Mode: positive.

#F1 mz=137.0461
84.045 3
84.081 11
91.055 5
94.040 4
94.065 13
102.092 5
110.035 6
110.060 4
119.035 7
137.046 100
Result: Likely formula C5H4N4O ([M+H]+, ion C5H5N4O+). Observed at 0.2 min.

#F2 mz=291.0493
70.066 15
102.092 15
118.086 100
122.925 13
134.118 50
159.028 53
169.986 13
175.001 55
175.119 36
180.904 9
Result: By mass alone: 70.066 C4H8N+. Often a marker: 70.066 (proline immonium); isomers are possible. Formula: undetermined. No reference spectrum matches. Observed at 0.3 min.

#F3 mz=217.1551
60.081 25 C3H10N+
72.081 21 C4H10N+
84.081 55 C5H10N+
85.029 100 C4H5O2+
102.092 64 C5H12NO+
112.112 18 C7H14N+
130.086 25 C6H12NO2+ (loss of C4H9NO)
144.102 24 C7H14NO2+ (loss of C3H7NO)
158.081 44 C7H12NO3+ (loss of C3H9N)
217.154 71 C10H21N2O3+ precursor
Result: Best ion formula, uncertain: C10H21N2O3+. (p = 0.88). Observed at 0.3 min.

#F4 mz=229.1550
58.066 6 C3H8N+
60.081 14 C3H10N+
70.066 55 C4H8N+
84.081 12 C5H10N+
85.029 13 C4H5O2+
100.076 7 C5H10NO+
112.051 53
127.032 14
142.086 29 C7H12NO2+ (loss of C4H9NO)
229.154 100 C11H21N2O3+ precursor
Result: Best ion formula, uncertain: C11H21N2O3+. (p = 0.88). Observed at 0.3 min.
Ranked candidates for C11H20N2O3 [M]+: Tmap, CC(C(=O)N1CCCC1C(=O)[O-])[N+](C)(C)C (0.15); none of these (0.85)

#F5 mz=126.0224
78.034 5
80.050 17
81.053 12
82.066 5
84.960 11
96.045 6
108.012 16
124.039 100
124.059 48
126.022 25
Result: Ion formula C2H8NO3S+; adduct and structure open. Much of the strong signal is not assigned to this ion. Observed at 0.3 min.

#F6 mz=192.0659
84.081 18
94.066 28 C6H8N+ (loss of C4H2O3)
99.008 15 C4H3O3+ (loss of C6H7N)
100.022 16
118.086 21
132.044 19 C8H6NO+ (loss of C2H4O2)
146.027 27
146.060 100 C9H8NO+ (loss of CH2O2)
150.055 18 C8H8NO2+ (loss of C2H2O)
174.055 28 C10H8NO2+ (loss of H2O)
Result: Best ion formula, uncertain: C10H10NO3+. (p = 0.79). Observed at 0.4 min.

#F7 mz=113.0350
68.050 4
70.029 36 C3H4NO+ (loss of HNCO)
70.066 2
71.032 1
84.081 1
86.072 7
95.024 6 C4H3N2O+ (loss of H2O)
96.008 24 C4H2NO2+ (loss of NH3)
97.012 1
113.035 100 C4H5N2O2+ precursor
Result: [M+H]+ of C4H4N2O2, probably Uracil, O=c1cc[nH]c(=O)[nH]1. Likely class: Diazines. This scan alone may not settle the call. (p = 0.75). Observed at 0.4 min.
Ranked candidates for C4H4N2O2 [M+H]+: Uracil, O=c1cc[nH]c(=O)[nH]1 (0.75); none of these (0.25)

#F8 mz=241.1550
58.066 15 C3H8N+
70.066 14 C4H8N+
72.081 2 C4H10N+
84.081 14 C5H10N+
98.985 3
126.066 4
128.107 4 C7H14NO+
137.046 2
196.097 5 C10H14NO3+ (loss of C2H7N)
241.154 100 C12H21N2O3+ precursor
Result: Best ion formula, uncertain: C12H21N2O3+. (p = 0.57). Observed at 0.4 min.

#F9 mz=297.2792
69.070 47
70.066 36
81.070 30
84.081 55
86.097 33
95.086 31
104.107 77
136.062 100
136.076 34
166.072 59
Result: By mass alone: 95.086 C7H11+, 86.097 C5H12N+, 84.081 C5H10N+, 81.070 C6H9+, 70.066 C4H8N+, 69.070 C5H9+. Often a marker: 86.097 (leucine or isoleucine immonium), 84.081 (lysine or pipecolate immonium), 70.066 (proline immonium); isomers are possible. Formula: undetermined. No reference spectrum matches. Observed at 0.5 min.

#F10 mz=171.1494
70.066 51 C4H8N+
72.045 58 C3H6NO+ (loss of C6H13N)
72.081 35 C4H10N+ (loss of C5H9NO)
84.081 46 C5H10N+ (loss of C4H9NO)
85.029 77
86.097 100 C5H12N+ (loss of C4H7NO)
89.071 48 C3H9N2O+ (loss of C6H10)
98.985 33
124.087 38
171.149 58 C9H19N2O+ precursor
Result: Best ion formula, uncertain: C9H19N2O+. (p = 0.50). Observed at 0.5 min.

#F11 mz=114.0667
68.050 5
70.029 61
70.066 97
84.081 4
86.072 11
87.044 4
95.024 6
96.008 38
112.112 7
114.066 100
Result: Likely formula C4H7N3O ([M+H]+, ion C4H8N3O+). Observed at 0.5 min.

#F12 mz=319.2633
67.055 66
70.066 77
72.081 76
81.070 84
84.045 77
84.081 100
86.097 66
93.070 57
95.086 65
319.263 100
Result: By mass alone: 95.086 C7H11+, 93.070 C7H9+, 86.097 C5H12N+, 84.081 C5H10N+, 84.045 C4H6NO+, 81.070 C6H9+, 72.081 C4H10N+, 70.066 C4H8N+, 67.055 C5H7+. Often a marker: 86.097 (leucine or isoleucine immonium), 84.081 (lysine or pipecolate immonium), 84.045 (glutamate or glutamine fragment); isomers are possible. Formula: undetermined. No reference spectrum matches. Observed at 0.5 min.

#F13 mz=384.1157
70.066 76 C4H8N+
84.081 29 C5H10N+
110.072 24 C5H8N3+
129.102 13 C6H13N2O+
132.077 35 C4H10N3O2+
136.062 23 C5H6N5+ protonated adenine
162.077 38
192.052 19
252.072 100
384.114 23 C14H18N5O8+ precursor
Result: [M+H]+ of C14H17N5O8, probably S-N6-succinyladenosine, O=C(O)CC(Nc1ncnc2c1ncn2C1OC(CO)C(O)C1O)C(=O)O. (p = 0.85). Observed at 0.6 min.
Ranked candidates for C14H17N5O8 [M+H]+: S-N6-succinyladenosine, O=C(O)CC(Nc1ncnc2c1ncn2C1OC(CO)C(O)C1O)C(=O)O (0.85); none of these (0.15)

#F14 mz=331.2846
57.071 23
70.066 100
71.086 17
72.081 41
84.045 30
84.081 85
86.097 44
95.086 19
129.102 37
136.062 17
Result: By mass alone: 95.086 C7H11+, 86.097 C5H12N+, 84.081 C5H10N+, 84.045 C4H6NO+, 72.081 C4H10N+, 71.086 C5H11+, 70.066 C4H8N+, 57.071 C4H9+. Often a marker: 86.097 (leucine or isoleucine immonium), 84.081 (lysine or pipecolate immonium), 84.045 (glutamate or glutamine fragment); isomers are possible. Formula: undetermined. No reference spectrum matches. Observed at 0.6 min.

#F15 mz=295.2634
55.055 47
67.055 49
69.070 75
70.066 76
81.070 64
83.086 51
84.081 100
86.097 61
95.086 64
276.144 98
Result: By mass alone: 95.086 C7H11+, 86.097 C5H12N+, 84.081 C5H10N+, 83.086 C6H11+, 81.070 C6H9+, 70.066 C4H8N+, 69.070 C5H9+, 67.055 C5H7+, 55.055 C4H7+. Often a marker: 86.097 (leucine or isoleucine immonium), 84.081 (lysine or pipecolate immonium), 70.066 (proline immonium); isomers are possible. Formula: undetermined. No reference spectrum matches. Observed at 0.6 min.

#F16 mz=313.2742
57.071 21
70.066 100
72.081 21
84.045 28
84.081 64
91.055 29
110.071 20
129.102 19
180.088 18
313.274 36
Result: By mass alone: 110.071 C5H8N3+, 91.055 C7H7+, 84.081 C5H10N+, 84.045 C4H6NO+, 72.081 C4H10N+, 70.066 C4H8N+, 57.071 C4H9+. Often a marker: 110.071 (histidine immonium), 91.055 (benzyl or tropylium), 84.081 (lysine or pipecolate immonium); isomers are possible. Formula: undetermined. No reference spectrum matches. Observed at 0.6 min.

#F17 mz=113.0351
68.050 4
70.029 42 C3H4NO+ (loss of HNCO)
70.066 2
71.033 2
72.938 3
84.081 3
86.072 7
95.024 4 C4H3N2O+ (loss of H2O)
96.008 23 C4H2NO2+ (loss of NH3)
113.035 100 C4H5N2O2+ precursor
Result: [M+H]+ of C4H4N2O2, probably Uracil, O=c1cc[nH]c(=O)[nH]1. Likely class: Diazines. (p = 0.83). Observed at 0.6 min.
Ranked candidates for C4H4N2O2 [M+H]+: Uracil, O=c1cc[nH]c(=O)[nH]1 (0.83); none of these (0.17)

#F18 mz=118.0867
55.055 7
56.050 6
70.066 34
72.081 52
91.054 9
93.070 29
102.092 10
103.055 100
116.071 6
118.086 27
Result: Ion formula C5H12NO2+; adduct and structure open. Much of the strong signal is not assigned to this ion. Observed at 0.6 min.

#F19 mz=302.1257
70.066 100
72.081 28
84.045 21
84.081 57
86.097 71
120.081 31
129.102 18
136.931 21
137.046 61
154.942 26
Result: By mass alone: 120.081 C8H10N+, 86.097 C5H12N+, 84.081 C5H10N+, 84.045 C4H6NO+, 72.081 C4H10N+, 70.066 C4H8N+. Often a marker: 120.081 (phenylalanine immonium), 86.097 (leucine or isoleucine immonium), 84.081 (lysine or pipecolate immonium); isomers are possible. Formula: undetermined. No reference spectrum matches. Observed at 0.7 min.

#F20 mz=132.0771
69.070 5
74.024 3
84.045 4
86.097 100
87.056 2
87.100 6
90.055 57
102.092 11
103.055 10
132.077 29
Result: Ion formula C4H10N3O2+; adduct and structure open. Much of the strong signal is not assigned to this ion. Observed at 0.7 min.

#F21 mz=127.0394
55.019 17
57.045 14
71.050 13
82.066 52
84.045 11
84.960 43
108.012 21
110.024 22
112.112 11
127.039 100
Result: By mass alone: 71.050 C4H7O+, 57.045 C2H5N2+, 55.019 C3H3O+. Formula: undetermined. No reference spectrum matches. Observed at 0.7 min.

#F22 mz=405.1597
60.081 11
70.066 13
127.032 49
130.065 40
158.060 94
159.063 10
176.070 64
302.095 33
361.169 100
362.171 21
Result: Formula candidates: C19H25N4O4S+ (score 0.55, explains 86%). If right, neutral C19H24N4O4S, [M+H]+. Assuming C19H25N4O4S+: peaks explained: 361.169 C18H25N4O2S+, 302.095 C15H16N3O2S+, 176.070 C10H10NO2+, 158.060 C10H8NO+, 130.065 C9H8N+, 127.032 C5H7N2S+, 70.066 C4H8N+, 60.081 C3H10N+. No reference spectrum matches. Observed at 0.7 min.

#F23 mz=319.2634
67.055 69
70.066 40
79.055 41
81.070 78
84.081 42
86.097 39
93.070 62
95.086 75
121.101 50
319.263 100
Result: By mass alone: 121.101 C9H13+, 95.086 C7H11+, 93.070 C7H9+, 86.097 C5H12N+, 84.081 C5H10N+, 81.070 C6H9+, 79.055 C6H7+, 70.066 C4H8N+, 67.055 C5H7+. Often a marker: 86.097 (leucine or isoleucine immonium), 84.081 (lysine or pipecolate immonium), 70.066 (proline immonium); isomers are possible. Formula: undetermined. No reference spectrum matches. Observed at 0.7 min.

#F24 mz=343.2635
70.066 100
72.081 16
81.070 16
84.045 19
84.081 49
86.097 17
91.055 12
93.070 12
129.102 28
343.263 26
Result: By mass alone: 93.070 C7H9+, 91.055 C7H7+, 86.097 C5H12N+, 84.081 C5H10N+, 84.045 C4H6NO+, 81.070 C6H9+, 72.081 C4H10N+, 70.066 C4H8N+. Often a marker: 86.097 (leucine or isoleucine immonium), 84.081 (lysine or pipecolate immonium), 84.045 (glutamate or glutamine fragment); isomers are possible. Formula: undetermined. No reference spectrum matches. Observed at 0.7 min.

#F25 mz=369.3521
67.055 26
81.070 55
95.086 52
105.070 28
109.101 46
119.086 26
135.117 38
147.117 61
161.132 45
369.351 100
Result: By mass alone: 161.132 C12H17+, 147.117 C11H15+, 135.117 C10H15+, 119.086 C9H11+, 109.101 C8H13+, 105.070 C8H9+, 95.086 C7H11+, 81.070 C6H9+, 67.055 C5H7+. Formula: undetermined. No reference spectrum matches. Observed at 0.7 min.

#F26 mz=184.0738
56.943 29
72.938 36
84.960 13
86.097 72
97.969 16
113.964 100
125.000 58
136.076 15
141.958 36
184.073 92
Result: Ion formula C5H15NO4P+; adduct and structure open. Observed at 0.8 min.

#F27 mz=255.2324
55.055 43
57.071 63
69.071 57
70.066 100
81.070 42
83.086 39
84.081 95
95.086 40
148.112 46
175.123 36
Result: By mass alone: 95.086 C7H11+, 83.086 C6H11+, 81.070 C6H9+, 69.071 C5H9+, 57.071 C4H9+, 55.055 C4H7+. Formula: undetermined. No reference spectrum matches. Observed at 0.8 min.

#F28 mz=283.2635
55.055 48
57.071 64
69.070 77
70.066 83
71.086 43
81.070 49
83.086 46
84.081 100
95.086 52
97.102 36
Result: By mass alone: 97.102 C7H13+, 95.086 C7H11+, 83.086 C6H11+, 81.070 C6H9+, 71.086 C5H11+, 70.066 C4H8N+, 69.070 C5H9+, 57.071 C4H9+, 55.055 C4H7+. Often a marker: 70.066 (proline immonium); isomers are possible. Formula: undetermined. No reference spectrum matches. Observed at 0.8 min.

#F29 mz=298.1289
55.055 69 C4H7+
57.071 67 C4H9+
69.070 100 C5H9+
70.066 57 C4H8N+
81.070 62 C6H9+
83.086 66 C6H11+
84.081 66 C5H10N+
95.086 63 C7H11+
234.112 57
280.117 83 C14H18NO5+ (loss of H2O)
Result: Likely formula C14H19NO6 ([M+H]+, ion C14H20NO6+). This scan alone may not settle the call. (p = 0.71). Observed at 0.8 min.

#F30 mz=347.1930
60.045 23 C2H6NO+
70.066 93 C4H8N+
72.081 26 C4H10N+
81.070 22 C6H9+
84.045 28 C4H6NO+
84.081 66 C5H10N+
86.097 100 C5H12N+
121.101 20 C9H13+
129.102 33 C6H13N2O+
136.062 38 C4H10NO4+
Result: Likely formula C14H26N4O6 ([M+H]+, ion C14H27N4O6+). (p = 0.88). Observed at 0.8 min.

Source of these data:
Source: Mus musculus
Acquired on: Q Exactive Plus
Study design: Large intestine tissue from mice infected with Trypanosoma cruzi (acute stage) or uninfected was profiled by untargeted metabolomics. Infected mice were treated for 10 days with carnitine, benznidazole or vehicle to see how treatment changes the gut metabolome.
Treatment: vehicle
Health: acute Chagas disease (T. cruzi infected)
Time: 10 days of treatment
Material: large intestine tissue
Intestine segment position: B
Study: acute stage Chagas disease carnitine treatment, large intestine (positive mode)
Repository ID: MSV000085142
